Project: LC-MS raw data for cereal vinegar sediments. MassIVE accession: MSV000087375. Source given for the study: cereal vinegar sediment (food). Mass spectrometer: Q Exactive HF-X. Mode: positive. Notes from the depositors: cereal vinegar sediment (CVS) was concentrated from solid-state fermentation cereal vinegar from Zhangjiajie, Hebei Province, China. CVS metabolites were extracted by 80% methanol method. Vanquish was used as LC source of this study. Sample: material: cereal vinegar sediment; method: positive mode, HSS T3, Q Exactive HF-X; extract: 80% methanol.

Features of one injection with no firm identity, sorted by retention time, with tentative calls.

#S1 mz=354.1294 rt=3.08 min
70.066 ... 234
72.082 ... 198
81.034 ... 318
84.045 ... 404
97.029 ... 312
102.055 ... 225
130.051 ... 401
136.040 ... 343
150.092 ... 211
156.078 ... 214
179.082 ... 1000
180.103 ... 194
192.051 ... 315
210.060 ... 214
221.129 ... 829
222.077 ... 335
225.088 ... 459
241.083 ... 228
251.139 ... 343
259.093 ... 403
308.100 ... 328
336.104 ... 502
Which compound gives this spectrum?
Precursor loses C5H7NO3 to 225.088. By mass alone: 156.078 C6H10N3O2+, 150.092 C9H12NO+, 130.051 C5H8NO3+, 102.055 C4H8NO2+, 97.029 C5H5O2+, 84.045 C4H6NO+, 81.034 C5H5O+, 72.082 C4H10N+, 70.066 C4H8N+. Often a marker: 84.045 (glutamate or glutamine fragment), 70.066 (proline immonium); isomers are possible. No confident formula. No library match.

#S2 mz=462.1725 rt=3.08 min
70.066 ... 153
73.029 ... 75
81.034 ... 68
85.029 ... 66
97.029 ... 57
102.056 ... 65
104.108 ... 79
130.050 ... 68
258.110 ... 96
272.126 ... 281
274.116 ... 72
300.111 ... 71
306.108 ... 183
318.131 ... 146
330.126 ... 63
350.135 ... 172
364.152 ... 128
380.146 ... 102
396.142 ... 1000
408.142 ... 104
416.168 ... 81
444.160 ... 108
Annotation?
Precursor loses 3 H2O to 408.142. By mass alone: 130.050 C5H8NO3+, 104.108 C5H14NO+, 102.056 C4H8NO2+, 97.029 C5H5O2+, 85.029 C4H5O2+, 81.034 C5H5O+, 73.029 C3H5O2+, 70.066 C4H8N+. Often a marker: 70.066 (proline immonium); isomers are possible. Tentative formulas, best first: C18H28N3O11+ 0.50; C19H32N3O6S2+ 0.46. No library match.

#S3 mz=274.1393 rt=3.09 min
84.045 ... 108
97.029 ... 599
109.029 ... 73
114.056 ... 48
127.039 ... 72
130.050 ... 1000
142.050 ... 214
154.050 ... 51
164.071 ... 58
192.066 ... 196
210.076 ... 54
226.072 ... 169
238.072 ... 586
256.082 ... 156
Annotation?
Ion formula probably C11H20N3O5+. May be an in-source fragment. (p = 0.85).
Annotated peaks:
  m/z 84.045 C4H6NO+
  m/z 97.029 C5H5O2+
  m/z 109.029 C6H5O2+
  m/z 114.056 C5H8NO2+
  m/z 127.039 C6H7O3+
  m/z 130.050 C5H8NO3+
  m/z 142.050 C6H8NO3+
  m/z 154.050 C7H8NO3+
  m/z 164.071 C9H10NO2+
  m/z 192.066 C10H10NO3+
  m/z 210.076 C10H12NO4+

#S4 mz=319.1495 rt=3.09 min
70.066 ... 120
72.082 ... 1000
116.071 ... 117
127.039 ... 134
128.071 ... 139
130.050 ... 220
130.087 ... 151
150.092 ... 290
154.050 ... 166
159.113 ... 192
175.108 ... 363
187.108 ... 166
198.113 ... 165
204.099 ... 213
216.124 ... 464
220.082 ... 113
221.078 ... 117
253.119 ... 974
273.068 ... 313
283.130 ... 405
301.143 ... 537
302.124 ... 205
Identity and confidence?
Precursor loses NH3 to 302.124, 2 H2O to 283.130, C5H8O4 to 187.108, C8H13NO5 to 116.071. By mass alone: 154.050 C7H8NO3+, 150.092 C9H12NO+, 130.087 C6H12NO2+, 130.050 C5H8NO3+, 128.071 C6H10NO2+, 127.039 C6H7O3+, 116.071 C5H10NO2+, 72.082 C4H10N+, 70.066 C4H8N+. No confident formula. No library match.

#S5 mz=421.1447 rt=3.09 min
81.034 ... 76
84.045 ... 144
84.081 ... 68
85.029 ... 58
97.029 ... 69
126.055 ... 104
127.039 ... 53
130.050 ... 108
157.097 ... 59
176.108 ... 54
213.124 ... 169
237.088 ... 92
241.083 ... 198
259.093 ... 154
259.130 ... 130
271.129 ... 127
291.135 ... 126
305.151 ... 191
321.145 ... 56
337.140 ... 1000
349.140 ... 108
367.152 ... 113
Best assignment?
Precursor loses C6H10O5 to 259.093, C6H12O6 to 241.083. By mass alone: 130.050 C5H8NO3+, 127.039 C6H7O3+, 126.055 C6H8NO2+, 97.029 C5H5O2+, 85.029 C4H5O2+, 84.081 C5H10N+, 84.045 C4H6NO+, 81.034 C5H5O+. No confident formula. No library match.

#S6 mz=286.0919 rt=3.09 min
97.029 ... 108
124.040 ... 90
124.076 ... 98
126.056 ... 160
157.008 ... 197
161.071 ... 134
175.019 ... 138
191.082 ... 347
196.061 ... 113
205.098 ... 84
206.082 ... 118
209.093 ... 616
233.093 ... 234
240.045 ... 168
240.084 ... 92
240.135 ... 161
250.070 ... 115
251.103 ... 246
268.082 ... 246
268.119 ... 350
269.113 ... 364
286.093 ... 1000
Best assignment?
Likely calcium adduct ion: CaC7H19N4O4Na+. (p = 0.52)

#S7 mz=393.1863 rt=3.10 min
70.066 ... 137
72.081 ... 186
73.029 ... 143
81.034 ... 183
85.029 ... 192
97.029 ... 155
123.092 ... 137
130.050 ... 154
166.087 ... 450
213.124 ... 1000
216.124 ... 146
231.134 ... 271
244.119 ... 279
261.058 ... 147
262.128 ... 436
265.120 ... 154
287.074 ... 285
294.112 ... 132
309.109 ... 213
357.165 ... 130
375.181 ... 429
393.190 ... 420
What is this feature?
Likely formula C16H28N2O9 ([M+H]+, ion C16H29N2O9+). (p = 0.83).
Annotated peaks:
  m/z 70.066 C4H8N+
  m/z 72.081 C4H10N+
  m/z 73.029 C3H5O2+
  m/z 81.034 C5H5O+
  m/z 85.029 C4H5O2+
  m/z 97.029 C5H5O2+
  m/z 123.092 C7H11N2+
  m/z 130.050 C5H8NO3+
  m/z 166.087 C9H12NO2+
  m/z 213.124 C10H17N2O3+
  m/z 216.124 C10H18NO4+
  m/z 231.134 C10H19N2O4+
  m/z 244.119 C11H18NO5+
  m/z 265.120 C13H17N2O4+
  m/z 294.112 C15H18O6+•
  m/z 309.109 C14H17N2O6+
  m/z 393.190 C16H29N2O9+ precursor

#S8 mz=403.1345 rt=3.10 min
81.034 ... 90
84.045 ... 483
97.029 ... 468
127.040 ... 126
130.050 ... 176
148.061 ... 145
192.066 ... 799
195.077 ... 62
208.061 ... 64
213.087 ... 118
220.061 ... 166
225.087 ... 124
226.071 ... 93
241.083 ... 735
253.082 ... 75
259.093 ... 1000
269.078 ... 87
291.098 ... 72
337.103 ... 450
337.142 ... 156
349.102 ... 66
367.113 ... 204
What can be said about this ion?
Precursor loses C6H10O5 to 241.083. Tentative formulas, best first: C16H23N2O10+ 0.89. Top candidate: [M+H]+ of C16H22N2O10. Under C16H23N2O10+: peaks explained: 291.098 C14H15N2O5+, 269.078 C11H13N2O6+, 259.093 C10H15N2O6+, 253.082 C11H13N2O5+, 241.083 C10H13N2O5+, 226.071 C10H12NO5+, 225.087 C10H13N2O4+, 220.061 C11H10NO4+, 213.087 C9H13N2O4+, 208.061 C10H10NO4+, 195.077 C9H11N2O3+, 192.066 C10H10NO3+, 148.061 C5H10NO4+, 130.050 C5H8NO3+, 127.040 C6H7O3+, 97.029 C5H5O2+, 84.045 C4H6NO+, 81.034 C5H5O+. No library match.

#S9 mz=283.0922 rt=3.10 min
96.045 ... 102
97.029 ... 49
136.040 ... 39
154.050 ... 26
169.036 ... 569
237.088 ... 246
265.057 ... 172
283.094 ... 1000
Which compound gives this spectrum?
Likely formula C12H14N2O6 ([M+H]+, ion C12H15N2O6+).

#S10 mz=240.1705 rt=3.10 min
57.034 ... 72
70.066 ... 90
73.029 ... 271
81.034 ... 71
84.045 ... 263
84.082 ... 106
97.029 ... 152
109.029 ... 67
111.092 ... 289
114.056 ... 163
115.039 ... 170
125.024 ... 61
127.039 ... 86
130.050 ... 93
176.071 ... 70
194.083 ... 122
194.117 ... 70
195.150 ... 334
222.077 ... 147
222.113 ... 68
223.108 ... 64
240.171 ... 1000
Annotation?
Precursor loses CH3NO to 195.150. By mass alone: 114.056 C5H8NO2+, 111.092 C6H11N2+, 109.029 C6H5O2+, 97.029 C5H5O2+, 84.082 C5H10N+, 84.045 C4H6NO+, 81.034 C5H5O+, 73.029 C3H5O2+, 70.066 C4H8N+, 57.034 C3H5O+. Often a marker: 84.082 (lysine or pipecolate immonium), 84.045 (glutamate or glutamine fragment), 70.066 (proline immonium); isomers are possible. Tentative formulas, best first: C12H22N3O2+ 0.29. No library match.

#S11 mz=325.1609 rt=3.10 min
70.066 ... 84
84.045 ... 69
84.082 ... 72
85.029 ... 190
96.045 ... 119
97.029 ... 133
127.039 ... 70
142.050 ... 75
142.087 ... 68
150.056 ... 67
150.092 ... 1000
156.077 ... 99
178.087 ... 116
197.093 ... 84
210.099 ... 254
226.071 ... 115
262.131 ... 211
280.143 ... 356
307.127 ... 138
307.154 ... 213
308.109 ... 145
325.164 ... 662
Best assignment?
By mass alone: 156.077 C6H10N3O2+, 142.087 C7H12NO2+, 127.039 C6H7O3+, 97.029 C5H5O2+, 96.045 C5H6NO+, 85.029 C4H5O2+, 84.082 C5H10N+, 84.045 C4H6NO+, 70.066 C4H8N+. No confident formula. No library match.

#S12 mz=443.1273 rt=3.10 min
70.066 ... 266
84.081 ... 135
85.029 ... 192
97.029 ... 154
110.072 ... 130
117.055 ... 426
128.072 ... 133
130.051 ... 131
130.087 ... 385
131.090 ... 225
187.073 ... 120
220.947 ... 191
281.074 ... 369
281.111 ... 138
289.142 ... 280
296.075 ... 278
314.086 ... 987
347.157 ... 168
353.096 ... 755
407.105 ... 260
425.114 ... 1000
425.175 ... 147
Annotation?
Precursor loses C5H7NO3 to 314.086. By mass alone: 130.087 C6H12NO2+, 130.051 C5H8NO3+, 128.072 C6H10NO2+, 117.055 C5H9O3+, 110.072 C5H8N3+, 97.029 C5H5O2+, 85.029 C4H5O2+, 84.081 C5H10N+, 70.066 C4H8N+. Often a marker: 70.066 (proline immonium); isomers are possible. No confident formula. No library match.

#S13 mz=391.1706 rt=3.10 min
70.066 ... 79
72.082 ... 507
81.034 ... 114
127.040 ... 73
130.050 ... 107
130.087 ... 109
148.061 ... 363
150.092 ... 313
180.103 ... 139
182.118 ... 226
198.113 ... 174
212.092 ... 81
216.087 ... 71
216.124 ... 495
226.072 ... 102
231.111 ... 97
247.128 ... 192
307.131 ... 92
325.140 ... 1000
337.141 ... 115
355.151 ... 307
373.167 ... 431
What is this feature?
Precursor loses 2 H2O to 355.151, 3 H2O to 337.141. Tentative formulas, best first: C16H27N2O9+ 0.84. Under C16H27N2O9+: assigned ions: 355.151 C16H23N2O7+, 337.141 C16H21N2O6+, 325.140 C15H21N2O6+, 307.131 C15H19N2O5+, 226.072 C10H12NO5+, 216.124 C10H18NO4+, 216.087 C9H14NO5+, 212.092 C10H14NO4+, 198.113 C10H16NO3+, 182.118 C10H16NO2+, 180.103 C10H14NO2+, 150.092 C9H12NO+, 148.061 C5H10NO4+, 130.087 C6H12NO2+, 130.050 C5H8NO3+, 127.040 C6H7O3+, 81.034 C5H5O+, 72.082 C4H10N+, 70.066 C4H8N+. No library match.

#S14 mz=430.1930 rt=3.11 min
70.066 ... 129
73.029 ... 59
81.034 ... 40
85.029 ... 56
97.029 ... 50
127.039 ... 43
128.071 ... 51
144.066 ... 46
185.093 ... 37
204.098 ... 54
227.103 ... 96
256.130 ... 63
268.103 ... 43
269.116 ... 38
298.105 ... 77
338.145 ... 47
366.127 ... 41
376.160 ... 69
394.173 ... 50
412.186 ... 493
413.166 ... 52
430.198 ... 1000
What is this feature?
Ion formula probably C17H28N5O8+. (p = 0.53).
Annotated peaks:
  m/z 70.066 C4H8N+
  m/z 73.029 C3H5O2+
  m/z 81.034 C5H5O+
  m/z 85.029 C4H5O2+
  m/z 97.029 C5H5O2+
  m/z 127.039 C6H7O3+
  m/z 128.071 C6H10NO2+
  m/z 144.066 C6H10NO3+
  m/z 185.093 C8H13N2O3+
  m/z 204.098 C7H14N3O4+
  m/z 227.103 C10H15N2O4+
  m/z 256.130 C11H18N3O4+
  m/z 268.103 C9H18NO8+
  m/z 298.105 C12H16N3O6+
  m/z 376.160 C14H24N4O8+•
  m/z 394.173 C17H24N5O6+
  m/z 412.186 C17H26N5O7+
  m/z 430.198 C17H28N5O8+ precursor

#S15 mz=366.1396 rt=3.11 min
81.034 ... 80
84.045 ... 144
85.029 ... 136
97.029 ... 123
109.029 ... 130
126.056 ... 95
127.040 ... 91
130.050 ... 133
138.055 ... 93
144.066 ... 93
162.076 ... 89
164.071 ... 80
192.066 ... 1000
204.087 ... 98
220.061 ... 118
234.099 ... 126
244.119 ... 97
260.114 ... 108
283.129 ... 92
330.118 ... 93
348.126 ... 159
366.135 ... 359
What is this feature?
Ion formula probably C14H24NO10+. (p = 0.68).
Annotated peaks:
  m/z 81.034 C5H5O+
  m/z 84.045 C4H6NO+
  m/z 85.029 C4H5O2+
  m/z 97.029 C5H5O2+
  m/z 109.029 C6H5O2+
  m/z 126.056 C6H8NO2+
  m/z 127.040 C6H7O3+
  m/z 130.050 C5H8NO3+
  m/z 138.055 C7H8NO2+
  m/z 144.066 C6H10NO3+
  m/z 162.076 C6H12NO4+
  m/z 164.071 C9H10NO2+
  m/z 192.066 C10H10NO3+
  m/z 204.087 C8H14NO5+
  m/z 220.061 C11H10NO4+
  m/z 234.099 C9H16NO6+
  m/z 244.119 C11H18NO5+
  m/z 260.114 C11H18NO6+

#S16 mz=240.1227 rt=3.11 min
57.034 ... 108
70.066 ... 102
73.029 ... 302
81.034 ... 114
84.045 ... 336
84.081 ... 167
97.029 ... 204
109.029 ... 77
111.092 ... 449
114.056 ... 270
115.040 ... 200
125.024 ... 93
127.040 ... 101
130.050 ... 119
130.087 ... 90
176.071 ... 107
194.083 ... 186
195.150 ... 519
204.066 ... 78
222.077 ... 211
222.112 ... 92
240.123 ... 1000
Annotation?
Ion formula probably C12H18NO4+. (p = 0.84).
Annotated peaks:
  m/z 57.034 C3H5O+
  m/z 70.066 C4H8N+
  m/z 73.029 C3H5O2+
  m/z 81.034 C5H5O+
  m/z 84.045 C4H6NO+
  m/z 84.081 C5H10N+
  m/z 97.029 C5H5O2+
  m/z 109.029 C6H5O2+
  m/z 114.056 C5H8NO2+
  m/z 115.040 C5H7O3+
  m/z 125.024 C6H5O3+
  m/z 127.040 C6H7O3+
  m/z 130.050 C5H8NO3+
  m/z 130.087 C6H12NO2+
  m/z 176.071 C10H10NO2+
  m/z 240.123 C12H18NO4+ precursor

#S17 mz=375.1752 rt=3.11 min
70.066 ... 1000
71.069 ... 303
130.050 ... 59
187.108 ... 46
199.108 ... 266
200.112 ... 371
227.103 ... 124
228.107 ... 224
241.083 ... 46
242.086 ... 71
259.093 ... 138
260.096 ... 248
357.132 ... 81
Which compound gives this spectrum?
Ion formula probably C16H27N2O8+. This ion alone may not settle the call. (p = 0.65).
Annotated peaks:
  m/z 70.066 C4H8N+
  m/z 130.050 C5H8NO3+
  m/z 187.108 C8H15N2O3+
  m/z 199.108 C9H15N2O3+
  m/z 227.103 C10H15N2O4+
  m/z 241.083 C10H13N2O5+
  m/z 259.093 C10H15N2O6+

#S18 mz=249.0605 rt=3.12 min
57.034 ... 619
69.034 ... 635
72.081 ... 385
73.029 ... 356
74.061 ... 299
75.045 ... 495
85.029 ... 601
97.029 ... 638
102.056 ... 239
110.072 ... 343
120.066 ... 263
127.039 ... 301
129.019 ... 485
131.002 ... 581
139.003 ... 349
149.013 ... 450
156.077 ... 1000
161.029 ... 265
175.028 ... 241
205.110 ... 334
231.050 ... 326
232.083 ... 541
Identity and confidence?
Precursor loses H2O to 231.050, C6H8O6 to 73.029. By mass alone: 156.077 C6H10N3O2+, 129.019 C5H5O4+, 127.039 C6H7O3+, 110.072 C5H8N3+, 102.056 C4H8NO2+, 97.029 C5H5O2+, 85.029 C4H5O2+, 75.045 C3H7O2+, 74.061 C3H8NO+, 73.029 C3H5O2+, 69.034 C4H5O+, 57.034 C3H5O+. Often a marker: 110.072 (histidine immonium); isomers are possible. No confident formula. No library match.

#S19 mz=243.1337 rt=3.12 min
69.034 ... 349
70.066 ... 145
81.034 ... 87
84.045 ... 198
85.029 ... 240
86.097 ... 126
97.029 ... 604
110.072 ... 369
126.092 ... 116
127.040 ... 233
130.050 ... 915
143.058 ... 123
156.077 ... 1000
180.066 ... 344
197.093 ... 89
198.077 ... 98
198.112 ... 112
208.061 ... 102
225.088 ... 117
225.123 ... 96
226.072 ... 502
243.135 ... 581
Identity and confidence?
Ion formula C11H19N2O4+; adduct and structure open. (p = 0.99).
Annotated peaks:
  m/z 69.034 C4H5O+
  m/z 70.066 C4H8N+
  m/z 81.034 C5H5O+
  m/z 84.045 C4H6NO+
  m/z 85.029 C4H5O2+
  m/z 86.097 C5H12N+
  m/z 97.029 C5H5O2+
  m/z 126.092 C7H12NO+
  m/z 127.040 C6H7O3+
  m/z 130.050 C5H8NO3+
  m/z 180.066 C9H10NO3+
  m/z 197.093 C9H13N2O3+
  m/z 198.077 C9H12NO4+
  m/z 243.135 C11H19N2O4+ precursor

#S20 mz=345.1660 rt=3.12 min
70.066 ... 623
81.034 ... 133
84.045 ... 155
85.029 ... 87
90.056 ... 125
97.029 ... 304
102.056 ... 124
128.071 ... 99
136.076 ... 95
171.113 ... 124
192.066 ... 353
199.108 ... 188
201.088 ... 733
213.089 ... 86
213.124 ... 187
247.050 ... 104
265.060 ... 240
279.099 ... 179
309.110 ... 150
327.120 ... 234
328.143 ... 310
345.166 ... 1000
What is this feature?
Precursor loses C5H8O4 to 213.124, C6H10O4 to 199.108. Tentative formulas, best first: C15H25N2O7+ 0.81. Under C15H25N2O7+: fragment formulas: 279.099 C13H15N2O5+, 213.124 C10H17N2O3+, 201.088 C8H13N2O4+, 199.108 C9H15N2O3+, 171.113 C8H15N2O2+, 136.076 C8H10NO+, 128.071 C6H10NO2+, 102.056 C4H8NO2+, 97.029 C5H5O2+, 90.056 C3H8NO2+, 85.029 C4H5O2+, 84.045 C4H6NO+, 81.034 C5H5O+, 70.066 C4H8N+. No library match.

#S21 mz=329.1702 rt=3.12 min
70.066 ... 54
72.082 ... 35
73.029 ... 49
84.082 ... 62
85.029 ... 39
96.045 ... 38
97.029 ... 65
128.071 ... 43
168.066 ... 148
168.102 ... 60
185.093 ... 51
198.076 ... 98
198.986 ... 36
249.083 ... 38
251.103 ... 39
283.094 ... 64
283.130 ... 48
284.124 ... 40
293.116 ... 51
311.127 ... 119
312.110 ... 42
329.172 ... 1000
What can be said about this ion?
Precursor loses C2H6O to 283.130. By mass alone: 128.071 C6H10NO2+, 97.029 C5H5O2+, 96.045 C5H6NO+, 85.029 C4H5O2+, 84.082 C5H10N+, 73.029 C3H5O2+, 72.082 C4H10N+, 70.066 C4H8N+. Often a marker: 84.082 (lysine or pipecolate immonium), 70.066 (proline immonium); isomers are possible. No confident formula. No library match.

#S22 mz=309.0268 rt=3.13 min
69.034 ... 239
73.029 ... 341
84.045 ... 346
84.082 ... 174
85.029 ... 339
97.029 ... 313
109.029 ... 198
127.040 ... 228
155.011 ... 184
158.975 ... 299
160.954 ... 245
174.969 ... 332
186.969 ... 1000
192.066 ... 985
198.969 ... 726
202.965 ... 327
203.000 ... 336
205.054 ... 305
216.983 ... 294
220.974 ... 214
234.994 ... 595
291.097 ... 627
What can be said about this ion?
By mass alone: 127.040 C6H7O3+, 109.029 C6H5O2+, 97.029 C5H5O2+, 85.029 C4H5O2+, 84.082 C5H10N+, 84.045 C4H6NO+, 73.029 C3H5O2+, 69.034 C4H5O+. Often a marker: 84.082 (lysine or pipecolate immonium), 84.045 (glutamate or glutamine fragment); isomers are possible. No confident formula. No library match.
